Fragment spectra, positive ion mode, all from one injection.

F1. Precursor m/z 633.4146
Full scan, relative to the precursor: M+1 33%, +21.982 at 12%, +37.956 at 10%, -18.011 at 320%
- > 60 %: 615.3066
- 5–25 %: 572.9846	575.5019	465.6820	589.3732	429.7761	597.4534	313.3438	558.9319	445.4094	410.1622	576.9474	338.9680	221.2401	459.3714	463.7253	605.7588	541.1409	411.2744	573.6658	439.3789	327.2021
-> Best ion formula, uncertain: C40H57O6+. This scan alone may not settle the call. Much of the strong signal is not assigned to this ion. Observed at 99.8 min. Energy setting: 35.

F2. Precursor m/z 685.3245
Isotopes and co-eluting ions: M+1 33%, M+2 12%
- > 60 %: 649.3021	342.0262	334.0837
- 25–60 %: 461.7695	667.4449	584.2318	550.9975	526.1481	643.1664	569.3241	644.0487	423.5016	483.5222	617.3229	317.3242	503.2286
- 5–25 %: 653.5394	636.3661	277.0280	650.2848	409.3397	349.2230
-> Tentative formulas, best first: C39H49N4O3S2+ (52% of fragment height). Losses from the precursor: 2 H2O to 649.3021. Observed at 102.0 min. Energy setting: 35.

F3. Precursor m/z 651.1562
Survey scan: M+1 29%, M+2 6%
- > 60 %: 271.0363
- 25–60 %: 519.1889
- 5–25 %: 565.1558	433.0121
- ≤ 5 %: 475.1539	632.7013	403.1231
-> Tentative formulas, best first: C40H28O7P+ (94% of fragment height). Observed at 100.3 min. Energy setting: 35.

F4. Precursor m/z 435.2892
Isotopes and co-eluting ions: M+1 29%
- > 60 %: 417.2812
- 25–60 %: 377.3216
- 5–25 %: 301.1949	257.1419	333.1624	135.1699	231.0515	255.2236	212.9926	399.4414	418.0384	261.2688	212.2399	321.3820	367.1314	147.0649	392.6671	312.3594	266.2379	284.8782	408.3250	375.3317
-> Best ion formula, uncertain: C29H39O3+. Much of the strong signal is not assigned to this ion. Observed at 103.6 min. Energy setting: 35.

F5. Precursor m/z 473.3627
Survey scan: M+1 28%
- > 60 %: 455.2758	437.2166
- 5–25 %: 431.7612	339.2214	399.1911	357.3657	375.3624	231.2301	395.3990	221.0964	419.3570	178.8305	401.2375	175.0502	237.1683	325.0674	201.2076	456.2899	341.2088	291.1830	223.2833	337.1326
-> Best ion formula, uncertain: C30H49O4+. Much of the strong signal is not assigned to this ion. Observed at 97.8 min. Energy setting: 35.

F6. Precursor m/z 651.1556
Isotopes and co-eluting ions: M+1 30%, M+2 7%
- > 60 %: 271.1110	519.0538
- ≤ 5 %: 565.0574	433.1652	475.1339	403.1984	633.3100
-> Ion formula C29H31O17+; adduct and structure open. This scan alone may not settle the call. Observed at 98.0 min. Energy setting: 35.
Assigned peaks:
271.1110 C20H15O+
433.1652 C26H25O6+
519.0538 C26H15O12+ (loss of C3H16O5)

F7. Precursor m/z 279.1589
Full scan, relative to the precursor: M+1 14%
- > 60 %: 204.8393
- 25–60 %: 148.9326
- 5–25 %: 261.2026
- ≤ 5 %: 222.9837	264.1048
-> Ion formula C16H23O4+; adduct and structure open. This scan alone may not settle the call. Much of the strong signal is not assigned to this ion. Observed at 94.7 min. Energy setting: 35.

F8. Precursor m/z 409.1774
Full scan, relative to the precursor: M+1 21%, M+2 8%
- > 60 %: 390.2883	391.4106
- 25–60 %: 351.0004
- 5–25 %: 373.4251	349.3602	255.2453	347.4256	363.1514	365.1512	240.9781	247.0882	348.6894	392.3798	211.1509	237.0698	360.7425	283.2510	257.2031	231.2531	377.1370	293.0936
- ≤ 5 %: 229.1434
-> Best ion formula, uncertain: C23H30KO4+. This ion alone may not settle the call. Much of the strong signal is not assigned to this ion. Observed at 96.2 min. Energy setting: 35.

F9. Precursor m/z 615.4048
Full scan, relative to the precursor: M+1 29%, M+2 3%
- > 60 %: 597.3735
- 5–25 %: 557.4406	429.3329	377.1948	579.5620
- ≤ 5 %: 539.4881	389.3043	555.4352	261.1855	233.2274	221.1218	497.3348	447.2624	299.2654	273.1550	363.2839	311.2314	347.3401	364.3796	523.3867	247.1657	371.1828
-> Best ion formula, uncertain: C40H55O5+. This ion alone may not settle the call. Much of the strong signal is not assigned to this ion. Observed at 99.9 min. Energy setting: 35.

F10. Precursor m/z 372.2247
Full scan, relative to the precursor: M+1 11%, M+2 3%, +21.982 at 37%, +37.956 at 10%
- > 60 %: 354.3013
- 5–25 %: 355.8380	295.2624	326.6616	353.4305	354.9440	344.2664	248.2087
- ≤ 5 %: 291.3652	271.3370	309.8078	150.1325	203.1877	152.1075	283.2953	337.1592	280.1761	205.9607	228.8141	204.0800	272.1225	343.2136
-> Ion formula C23H31O4+; adduct and structure open. What was isolated is the M+1 isotope of that ion. Observed at 95.6 min. Energy setting: 35.

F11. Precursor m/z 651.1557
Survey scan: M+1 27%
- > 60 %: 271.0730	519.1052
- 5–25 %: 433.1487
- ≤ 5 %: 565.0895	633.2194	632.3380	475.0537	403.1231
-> Ion formula C29H31O17+; adduct and structure open. This scan alone may not settle the call. Observed at 97.5 min. Energy setting: 35.

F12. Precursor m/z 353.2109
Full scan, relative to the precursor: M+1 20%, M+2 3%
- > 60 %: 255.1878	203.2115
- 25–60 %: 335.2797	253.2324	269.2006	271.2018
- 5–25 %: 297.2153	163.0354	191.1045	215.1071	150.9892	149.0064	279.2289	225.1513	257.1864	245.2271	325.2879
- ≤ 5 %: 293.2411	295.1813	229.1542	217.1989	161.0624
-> Ion formula C23H29O3+; adduct and structure open. This scan alone may not settle the call. Much of the strong signal is not assigned to this ion. Observed at 96.1 min. Energy setting: 35.

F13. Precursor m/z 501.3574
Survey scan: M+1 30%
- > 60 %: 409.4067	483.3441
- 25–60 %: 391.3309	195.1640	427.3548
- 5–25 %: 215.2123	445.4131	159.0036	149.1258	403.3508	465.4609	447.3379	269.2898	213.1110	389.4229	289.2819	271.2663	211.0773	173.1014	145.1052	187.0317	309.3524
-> Best ion formula, uncertain: C31H49O5+. Much of the strong signal is not assigned to this ion. Observed at 95.1 min. Energy setting: 35.

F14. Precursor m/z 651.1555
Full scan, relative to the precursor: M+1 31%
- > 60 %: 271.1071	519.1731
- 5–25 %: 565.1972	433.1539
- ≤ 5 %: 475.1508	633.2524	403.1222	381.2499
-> Ion formula C29H31O17+; adduct and structure open. This scan alone may not settle the call. Much of the strong signal is not assigned to this ion. Observed at 96.6 min. Energy setting: 35.

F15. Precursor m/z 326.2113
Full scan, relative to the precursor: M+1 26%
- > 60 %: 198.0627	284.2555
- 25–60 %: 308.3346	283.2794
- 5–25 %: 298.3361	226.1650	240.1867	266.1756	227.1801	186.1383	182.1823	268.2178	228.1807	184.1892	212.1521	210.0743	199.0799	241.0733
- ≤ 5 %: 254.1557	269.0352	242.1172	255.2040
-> Best ion formula, uncertain: C21H28NO2+. Much of the strong signal is not assigned to this ion. Observed at 96.9 min. Energy setting: 35.

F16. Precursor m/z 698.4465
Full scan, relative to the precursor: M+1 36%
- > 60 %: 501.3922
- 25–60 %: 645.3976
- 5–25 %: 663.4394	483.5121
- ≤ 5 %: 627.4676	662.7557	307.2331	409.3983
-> No confident match or formula. Observed at 95.5 min. Energy setting: 35.

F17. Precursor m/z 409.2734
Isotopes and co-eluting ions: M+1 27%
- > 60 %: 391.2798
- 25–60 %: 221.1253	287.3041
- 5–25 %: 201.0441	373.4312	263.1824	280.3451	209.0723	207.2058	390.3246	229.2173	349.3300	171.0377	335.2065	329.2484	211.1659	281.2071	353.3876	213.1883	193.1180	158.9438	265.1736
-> Best ion formula, uncertain: C27H37O3+. This scan alone may not settle the call. Much of the strong signal is not assigned to this ion. Observed at 98.3 min. Energy setting: 35.

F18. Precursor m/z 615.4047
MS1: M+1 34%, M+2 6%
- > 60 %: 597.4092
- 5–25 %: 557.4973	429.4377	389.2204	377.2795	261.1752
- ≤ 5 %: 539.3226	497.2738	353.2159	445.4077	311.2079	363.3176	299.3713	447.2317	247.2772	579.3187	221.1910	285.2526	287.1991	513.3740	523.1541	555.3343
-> Best ion formula, uncertain: C40H55O5+. This ion alone may not settle the call. Much of the strong signal is not assigned to this ion. Observed at 99.5 min. Energy setting: 35.

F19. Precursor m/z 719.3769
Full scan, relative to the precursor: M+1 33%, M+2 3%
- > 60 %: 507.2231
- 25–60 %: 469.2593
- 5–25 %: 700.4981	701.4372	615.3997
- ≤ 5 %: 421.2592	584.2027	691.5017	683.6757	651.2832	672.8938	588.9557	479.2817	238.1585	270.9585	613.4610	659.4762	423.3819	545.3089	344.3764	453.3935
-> Tentative formulas, best first: C40H56NaO10+ (50% of fragment height). Observed at 95.3 min. Energy setting: 35.

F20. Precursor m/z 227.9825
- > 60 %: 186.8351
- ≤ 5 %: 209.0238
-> Reads as inorganic or metal-containing ion. Observed at 105.1 min. Energy setting: 35.

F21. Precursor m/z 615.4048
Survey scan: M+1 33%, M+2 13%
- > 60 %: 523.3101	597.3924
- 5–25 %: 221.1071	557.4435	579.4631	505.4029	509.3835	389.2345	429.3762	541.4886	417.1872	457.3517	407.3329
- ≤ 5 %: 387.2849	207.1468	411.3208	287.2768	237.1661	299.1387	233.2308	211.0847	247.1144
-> Tentative formulas, best first: C32H59N2O7S+ (80% of fragment height). Observed at 103.4 min. Energy setting: 35.

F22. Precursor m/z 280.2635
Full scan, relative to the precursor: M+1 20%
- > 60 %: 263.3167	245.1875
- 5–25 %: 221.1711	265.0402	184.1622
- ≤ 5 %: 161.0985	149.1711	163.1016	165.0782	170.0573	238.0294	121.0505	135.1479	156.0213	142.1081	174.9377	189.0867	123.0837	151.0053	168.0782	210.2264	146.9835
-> Ion formula C18H34NO+; adduct and structure open. This scan alone may not settle the call. Much of the strong signal is not assigned to this ion. Observed at 101.2 min. Energy setting: 35.

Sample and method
Listed for the study as a whole: Petroselinum crispum, blank sample
MS platform: LTQ-FT (Thermo Fisher Scientific)
Sample: treatment: greenhouse grown, 34S labeled; tissue: shoot; cultivar: Paramount; organism: Petroselinum crispum
Title: LC-MS analysis of parsley
Accession: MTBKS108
